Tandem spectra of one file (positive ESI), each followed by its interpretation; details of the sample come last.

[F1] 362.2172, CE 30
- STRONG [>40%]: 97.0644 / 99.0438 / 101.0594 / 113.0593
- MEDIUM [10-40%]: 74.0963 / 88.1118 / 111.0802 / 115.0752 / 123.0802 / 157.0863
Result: Best ion formula, uncertain: C17H32NO7+. It comes off at 10.2 min.
Annotated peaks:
  74.0963 C4H12N+
  88.1118 C5H14N+
  97.0644 C6H9O+
  99.0438 C5H7O2+
  101.0594 C5H9O2+
  111.0802 C7H11O+
  113.0593 C6H9O2+
  115.0752 C6H11O2+
  123.0802 C8H11O+
  157.0863 C8H13O3+
Possible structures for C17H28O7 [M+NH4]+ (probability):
  Monic acid A, CC(=CC(=O)O)CC1OCC(CC2OC2C(C)C(C)O)C(O)C1O (18%)
  CC(=CC(=O)O)C(O)C1OCC(CC=CC(C)C(C)O)C(O)C1O (6%)
  something else (76%)

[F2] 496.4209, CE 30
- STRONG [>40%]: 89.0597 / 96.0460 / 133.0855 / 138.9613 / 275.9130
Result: Ion C26H58NO7+, likely [M+NH4]+ of C26H54O7; structure open. This scan alone may not settle the call. It comes off at 10.2 min.
Possible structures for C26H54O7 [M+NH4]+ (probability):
  3,6,9,12,15,18-Hexaoxadotriacontan-1-ol, CCCCCCCCCCCCCCOCCOCCOCCOCCOCCOCCO (28%)
  CCCCCCCCCCCCC(C)OCCOCCOCCOCCOCCOCCO (in silico) (5%)
  something else (67%)

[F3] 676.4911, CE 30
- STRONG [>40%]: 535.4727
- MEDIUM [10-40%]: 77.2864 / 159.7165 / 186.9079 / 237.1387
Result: Ion formula C36H71NO8P+; adduct and structure open. Likely class: Glycerophospholipids. It comes off at 10.1 min.
Annotated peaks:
  535.4727 C34H63O4+

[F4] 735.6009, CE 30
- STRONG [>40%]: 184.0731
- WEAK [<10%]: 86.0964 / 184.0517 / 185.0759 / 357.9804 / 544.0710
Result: Best ion formula, uncertain: C40H84N2O7P+. It comes off at 10.1 min.
Annotated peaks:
  184.0731 C5H15NO4P+

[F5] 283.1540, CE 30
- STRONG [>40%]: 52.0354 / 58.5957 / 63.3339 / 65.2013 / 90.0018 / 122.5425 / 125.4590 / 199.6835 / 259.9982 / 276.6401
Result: Best ion formula, uncertain: C15H23O5+. Another ion of the same compound would help confirm this. Some main peaks are unassigned, so the spectrum may be mixed. The spectrum may be mixed. It comes off at 10.1 min.

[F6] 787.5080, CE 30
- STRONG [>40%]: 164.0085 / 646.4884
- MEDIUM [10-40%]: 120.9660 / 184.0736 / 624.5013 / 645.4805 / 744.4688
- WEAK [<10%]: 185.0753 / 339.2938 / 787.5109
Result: Ion formula C43H74NNaO8P+; adduct and structure open. What was isolated is the M+1 isotope of that ion. It comes off at 10.1 min.

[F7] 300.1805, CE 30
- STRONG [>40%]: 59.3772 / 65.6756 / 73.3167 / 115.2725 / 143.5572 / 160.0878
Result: Best ion formula, uncertain: C15H26NO5+. This scan alone may not settle the call. Some main peaks are unassigned, so the spectrum may be mixed. It comes off at 10.1 min.

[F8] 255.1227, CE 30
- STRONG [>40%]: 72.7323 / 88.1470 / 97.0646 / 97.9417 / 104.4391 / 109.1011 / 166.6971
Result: Best ion formula, uncertain: C13H19O5+. Another ion of the same compound would help confirm this. Some main peaks are unassigned, so the spectrum may be mixed. The spectrum may be mixed. It comes off at 10.1 min.

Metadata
Organism or sample type: Caenorhabditis elegans
Instrument: Thermo Orbitrap ID-X Tribrid
Run details: material: whole worms (day 1 adults); time: day 1 adult; medium: NGM plates with OP50, 51 mM NaCl; genotype: osm-8(dr170) mutant; method: positive mode lipidomics, C18; chromatography: Reversed phase; Thermo Accucore Vanquish C18+ UHPLC (100 x 2.1mm, 1.5um)
Dataset: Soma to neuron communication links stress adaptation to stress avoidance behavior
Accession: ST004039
